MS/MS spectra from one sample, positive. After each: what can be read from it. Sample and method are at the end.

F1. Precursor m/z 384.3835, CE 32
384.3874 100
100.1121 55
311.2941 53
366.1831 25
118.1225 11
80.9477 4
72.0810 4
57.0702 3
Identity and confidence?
Fragments with one fitting formula: 118.1225 C6H16NO+, 100.1121 C6H14N+, 72.0810 C4H10N+. tR 899 s.

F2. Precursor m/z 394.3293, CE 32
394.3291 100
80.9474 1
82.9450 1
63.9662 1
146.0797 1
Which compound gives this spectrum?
Ion formula C22H45NNaO3+; adduct and structure open. This ion alone may not settle the call. tR 899 s.

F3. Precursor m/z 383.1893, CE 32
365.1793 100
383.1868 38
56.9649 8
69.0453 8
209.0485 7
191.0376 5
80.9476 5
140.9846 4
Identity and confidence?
Precursor loses H2O to 365.1793. Fragments with one fitting formula: 69.0453 C3H5N2+. tR 899 s.

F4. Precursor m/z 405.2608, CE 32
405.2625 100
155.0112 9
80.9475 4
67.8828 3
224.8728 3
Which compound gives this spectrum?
Ion formula probably C22H38NaO5+. A better scan would help confirm this. tR 900 s.

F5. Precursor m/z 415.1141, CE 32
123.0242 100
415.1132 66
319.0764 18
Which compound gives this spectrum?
Likely formula C26H16F2O3 ([M+H]+, ion C26H17F2O3+). Class: Benzene and substituted derivatives. tR 901 s.
Annotated peaks: 123.0242 = C7H4FO+; 415.1132 = precursor
Candidates for C26H16F2O3 [M+H]+, with the chance of each: O=C(c1ccc(F)cc1)c1ccc(Oc2ccc(C(=O)c3ccc(F)cc3)cc2)cc1, p=30%; O=C(c1ccc(Oc2ccc(C(=O)c3ccccc3F)cc2)cc1)c1ccccc1F, p=5%; O=C(c1ccc(Oc2ccc(C(=O)c3cccc(F)c3)cc2)cc1)c1cccc(F)c1, p=5%; O=C(c1ccc(F)cc1)c1ccccc1Oc1ccccc1C(=O)c1ccc(F)cc1, p=5%; O=C(c1ccccc1F)c1ccccc1Oc1ccccc1C(=O)c1ccccc1F, p=5%; not listed, p=50%

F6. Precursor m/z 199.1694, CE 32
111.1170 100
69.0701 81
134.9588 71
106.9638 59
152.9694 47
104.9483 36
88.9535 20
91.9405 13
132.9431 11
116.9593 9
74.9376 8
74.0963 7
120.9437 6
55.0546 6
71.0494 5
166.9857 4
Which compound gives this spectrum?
Ion formula C12H23O2+; adduct and structure open. Some main peaks are unassigned, so the spectrum may be mixed. The spectrum may be mixed. tR 902 s.

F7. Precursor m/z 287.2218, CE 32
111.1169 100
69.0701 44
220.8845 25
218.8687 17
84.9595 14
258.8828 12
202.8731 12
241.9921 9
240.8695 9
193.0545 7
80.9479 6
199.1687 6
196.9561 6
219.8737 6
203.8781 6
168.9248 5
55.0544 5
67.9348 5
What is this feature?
[M+H]+ of C16H30O4, probably 2,2,4-Trimethyl-1,3-pentadienol diisobutyrate, CC(C)C(=O)OCC(C)(C)C(OC(=O)C(C)C)C(C)C. Class: Carboxylic acids and derivatives. tR 902 s.
Annotated peaks: 55.0544 = C4H7+; 69.0701 = C5H9+; 111.1169 = C8H15+; 199.1687 = C12H23O2+
Candidates for C16H30O4 [M+H]+, with the chance of each: 2,2,4-Trimethyl-1,3-pentadienol diisobutyrate, CC(C)C(=O)OCC(C)(C)C(OC(=O)C(C)C)C(C)C, p=80%; 2,4,4-trimethylpentane-1,3-diyl bis(2-methylpropanoate), CC(C)C(=O)OCC(C)C(OC(=O)C(C)C)C(C)(C)C, p=4%; not listed, p=16%

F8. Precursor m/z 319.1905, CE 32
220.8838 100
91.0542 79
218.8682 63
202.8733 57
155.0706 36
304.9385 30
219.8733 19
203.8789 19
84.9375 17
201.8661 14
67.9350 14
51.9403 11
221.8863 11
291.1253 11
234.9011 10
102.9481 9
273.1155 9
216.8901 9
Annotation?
Ion formula probably C19H27O4+. The spectrum may be mixed. tR 903 s.

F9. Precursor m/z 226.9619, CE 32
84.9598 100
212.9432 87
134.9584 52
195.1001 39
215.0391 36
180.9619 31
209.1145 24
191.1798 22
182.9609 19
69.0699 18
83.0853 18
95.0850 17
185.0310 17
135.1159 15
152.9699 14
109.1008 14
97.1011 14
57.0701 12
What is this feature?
Not annotated. The spectrum may be mixed. tR 903 s.

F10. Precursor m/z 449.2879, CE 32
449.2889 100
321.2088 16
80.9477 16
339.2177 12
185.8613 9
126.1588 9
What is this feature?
Ion formula C24H42NaO6+; adduct and structure open. A better scan would help confirm this. tR 903 s.

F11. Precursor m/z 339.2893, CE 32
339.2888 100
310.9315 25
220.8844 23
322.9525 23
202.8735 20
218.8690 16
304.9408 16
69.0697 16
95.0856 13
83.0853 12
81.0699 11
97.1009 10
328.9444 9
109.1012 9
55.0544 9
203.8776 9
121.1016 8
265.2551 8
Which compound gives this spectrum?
Ion formula probably C21H39O3+. tR 904 s.

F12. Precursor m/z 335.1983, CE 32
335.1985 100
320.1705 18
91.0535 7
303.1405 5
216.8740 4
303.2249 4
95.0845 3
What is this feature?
Ion formula C21H28NaO2+; adduct and structure open. A better scan would help confirm this. The spectrum may be mixed. tR 904 s.

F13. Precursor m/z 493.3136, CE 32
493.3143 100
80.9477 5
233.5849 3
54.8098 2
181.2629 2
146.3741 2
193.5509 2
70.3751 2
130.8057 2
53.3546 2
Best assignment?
Ion formula C26H46NaO7+; adduct and structure open. A better scan would help confirm this. tR 904 s.

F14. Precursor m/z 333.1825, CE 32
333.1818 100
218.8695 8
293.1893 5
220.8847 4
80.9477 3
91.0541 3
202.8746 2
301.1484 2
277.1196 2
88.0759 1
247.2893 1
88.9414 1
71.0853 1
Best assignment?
Ion formula probably C18H30KO3+. This ion alone may not settle the call. tR 904 s.

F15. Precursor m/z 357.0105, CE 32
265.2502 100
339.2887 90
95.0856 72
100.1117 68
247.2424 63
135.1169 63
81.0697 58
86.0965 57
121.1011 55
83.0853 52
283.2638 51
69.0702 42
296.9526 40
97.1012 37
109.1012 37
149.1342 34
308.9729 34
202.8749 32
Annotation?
Reads as inorganic or metal-containing ion. A better scan would help confirm this. The spectrum may be mixed. tR 905 s.

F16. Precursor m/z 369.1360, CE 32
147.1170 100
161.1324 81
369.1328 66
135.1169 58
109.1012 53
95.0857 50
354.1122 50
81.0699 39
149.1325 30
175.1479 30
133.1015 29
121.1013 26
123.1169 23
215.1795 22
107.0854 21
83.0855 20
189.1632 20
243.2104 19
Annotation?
Fragments with one fitting formula: 161.1324 C12H17+, 149.1325 C11H17+, 147.1170 C11H15+, 135.1169 C10H15+, 133.1015 C10H13+, 123.1169 C9H15+, 121.1013 C9H13+, 109.1012 C8H13+, 107.0854 C8H11+, 95.0857 C7H11+, 83.0855 C6H11+, 81.0699 C6H9+. Tentative formulas, best first: C21H22ClN2O2+ (score 0.49, explains 88%); C20H22N2O3P+ (score 0.36, explains 88%). The spectrum may be mixed. tR 905 s.

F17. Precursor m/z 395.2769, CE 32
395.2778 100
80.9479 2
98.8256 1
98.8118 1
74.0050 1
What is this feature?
Ion formula probably C21H40NaO5+. This ion alone may not settle the call. tR 905 s.

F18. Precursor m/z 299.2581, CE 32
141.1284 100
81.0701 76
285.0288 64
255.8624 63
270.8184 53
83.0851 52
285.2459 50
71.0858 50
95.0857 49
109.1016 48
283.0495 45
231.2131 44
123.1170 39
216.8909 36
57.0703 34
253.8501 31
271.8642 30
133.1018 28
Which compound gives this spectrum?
Ion formula probably C18H35O3+. The spectrum may be mixed. tR 906 s.

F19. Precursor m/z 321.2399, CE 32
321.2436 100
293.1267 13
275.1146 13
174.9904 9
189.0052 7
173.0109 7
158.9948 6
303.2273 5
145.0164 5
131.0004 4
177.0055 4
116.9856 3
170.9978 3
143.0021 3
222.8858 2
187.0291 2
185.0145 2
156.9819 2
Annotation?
Not annotated. tR 907 s.

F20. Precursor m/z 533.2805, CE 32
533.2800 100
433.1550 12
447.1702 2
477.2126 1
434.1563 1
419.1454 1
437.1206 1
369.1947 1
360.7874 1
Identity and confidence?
Likely formula C35H36N2O3 ([M+H]+, ion C35H37N2O3+). Class: Benzopyrans. tR 907 s.
Annotated peaks: 433.1550 = C28H21N2O3+; 447.1702 = C29H23N2O3+; 533.2800 = precursor
Candidates for C35H36N2O3 [M+H]+, with the chance of each: 2-Anilino-3-methyl-6-(dibutylamino)fluoran, CCCCN(CCCC)c1ccc2c(c1)Oc1cc(C)c(Nc3ccccc3)cc1C21OC(=O)c2ccccc21, p=30%; CCCCN(CCCC)c1ccc2c(c1)Oc1cc(Nc3ccccc3)c(C)cc1C21OC(=O)c2ccccc21, p=5%; CCCCN(CCCC)c1ccc2c(c1)C1(OC(=O)c3ccccc31)c1cc(Nc3ccccc3)c(C)cc1O2, p=3%; not listed, p=62%

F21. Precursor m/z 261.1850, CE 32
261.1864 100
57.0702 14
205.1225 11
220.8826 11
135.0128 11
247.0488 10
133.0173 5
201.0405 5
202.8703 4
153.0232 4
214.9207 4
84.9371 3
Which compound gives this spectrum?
Ion formula C17H25O2+; adduct and structure open. A better scan would help confirm this. The spectrum may be mixed. tR 907 s.

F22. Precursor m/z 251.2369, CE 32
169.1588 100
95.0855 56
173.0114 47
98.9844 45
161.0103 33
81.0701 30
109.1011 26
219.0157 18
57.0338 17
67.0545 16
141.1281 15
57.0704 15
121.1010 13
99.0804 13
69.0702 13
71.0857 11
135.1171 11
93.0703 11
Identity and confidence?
Fragments with one fitting formula: 169.1588 C11H21O+, 135.1171 C10H15+, 121.1010 C9H13+, 109.1011 C8H13+, 99.0804 C6H11O+, 95.0855 C7H11+, 93.0703 C7H9+, 81.0701 C6H9+, 71.0857 C5H11+, 69.0702 C5H9+, 67.0545 C5H7+, 57.0704 C4H9+, 57.0338 C3H5O+. The spectrum may be mixed. tR 907 s.

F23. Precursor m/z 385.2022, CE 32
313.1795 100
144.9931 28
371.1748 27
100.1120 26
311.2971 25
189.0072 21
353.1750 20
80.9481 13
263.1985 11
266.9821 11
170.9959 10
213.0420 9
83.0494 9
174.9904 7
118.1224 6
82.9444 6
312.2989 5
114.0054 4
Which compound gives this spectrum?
Fragments with one fitting formula: 118.1224 C6H16NO+, 100.1120 C6H14N+, 83.0494 C5H7O+. tR 907 s.

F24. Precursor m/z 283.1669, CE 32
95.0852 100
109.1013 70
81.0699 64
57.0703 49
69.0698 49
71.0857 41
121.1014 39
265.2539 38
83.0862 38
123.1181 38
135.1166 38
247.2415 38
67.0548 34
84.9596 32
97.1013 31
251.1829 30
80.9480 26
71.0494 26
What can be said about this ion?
Likely formula C17H24O2 ([M+Na]+, ion C17H24NaO2+). This ion alone may not settle the call. The spectrum may be mixed. tR 908 s.
Annotated peaks: 57.0703 = C4H9+; 67.0548 = C5H7+; 69.0698 = C5H9+; 71.0494 = C4H7O+; 71.0857 = C5H11+; 81.0699 = C6H9+; 83.0862 = C6H11+; 95.0852 = C7H11+; 97.1013 = C7H13+; 109.1013 = C8H13+; 121.1014 = C9H13+; 135.1166 = C10H15+

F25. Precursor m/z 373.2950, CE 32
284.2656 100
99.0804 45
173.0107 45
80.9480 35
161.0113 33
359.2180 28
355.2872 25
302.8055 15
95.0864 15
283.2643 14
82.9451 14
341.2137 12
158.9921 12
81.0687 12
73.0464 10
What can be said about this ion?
Ion formula probably C21H41O5+. Some main peaks are unassigned, so the spectrum may be mixed. tR 908 s.

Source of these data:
Organism or sample type: Homo sapiens
Acquired on: Thermo Q Exactive HF-X Orbitrap
Study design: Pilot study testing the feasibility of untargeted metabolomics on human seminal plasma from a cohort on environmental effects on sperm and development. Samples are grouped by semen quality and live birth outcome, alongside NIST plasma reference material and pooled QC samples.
Material: seminal plasma
Birth outcome: Not-live birth
Clinical group: low semen quality
Sample: seminal quality: LSQ
Study: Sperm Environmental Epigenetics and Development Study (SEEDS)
